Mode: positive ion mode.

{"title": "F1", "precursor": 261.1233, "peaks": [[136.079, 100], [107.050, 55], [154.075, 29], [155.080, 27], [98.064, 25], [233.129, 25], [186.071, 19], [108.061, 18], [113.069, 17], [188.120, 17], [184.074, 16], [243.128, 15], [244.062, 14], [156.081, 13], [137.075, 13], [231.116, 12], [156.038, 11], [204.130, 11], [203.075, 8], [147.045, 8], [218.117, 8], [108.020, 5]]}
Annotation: The ion is C14H17N2O3+. This scan alone may not settle the call. Some main peaks are unassigned, so the spectrum may be mixed. Retention 1.3 min.

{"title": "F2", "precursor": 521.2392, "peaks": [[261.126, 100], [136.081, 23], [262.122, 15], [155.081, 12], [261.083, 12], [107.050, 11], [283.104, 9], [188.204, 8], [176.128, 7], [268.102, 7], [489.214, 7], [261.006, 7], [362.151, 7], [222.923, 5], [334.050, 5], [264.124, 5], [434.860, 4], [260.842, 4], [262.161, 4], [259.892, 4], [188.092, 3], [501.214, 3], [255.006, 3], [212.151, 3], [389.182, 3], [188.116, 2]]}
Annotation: The ion is C28H33N4O6+. This scan alone may not settle the call. Confidence 0.98. Retention 1.5 min.
Assigned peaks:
m/z 155.081 C7H11N2O2+
m/z 176.128 C8H18NO3+
m/z 261.083 C8H13N4O6+
m/z 261.126 C19H17O+
m/z 262.122 C18H16NO+
m/z 489.214 C27H29N4O5+ (CH4O lost)

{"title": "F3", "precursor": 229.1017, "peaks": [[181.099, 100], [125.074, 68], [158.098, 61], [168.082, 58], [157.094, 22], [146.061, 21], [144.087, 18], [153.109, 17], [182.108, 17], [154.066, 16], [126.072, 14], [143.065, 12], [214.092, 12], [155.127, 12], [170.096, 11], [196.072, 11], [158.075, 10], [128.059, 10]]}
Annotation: The ion is C10H17N2O2S+. This scan alone may not settle the call. Retention 1.9 min.

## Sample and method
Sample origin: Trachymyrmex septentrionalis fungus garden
Mass spectrometer: maXis
Preparation in this study: Fungus garden extracted with DCM:MeOH 2:1; UPLC on Kinetex 1.7 um C18 column (50x2.1 mm) with maXis Q-TOF (Bruker) ESI MS/MS.
This injection: method: C18 UHPLC, maXis Q-TOF ESI; material: fungus garden; extract: DCM:MeOH 2:1
Project: 20180213 NSF FGA metadata MassIVE
Accession: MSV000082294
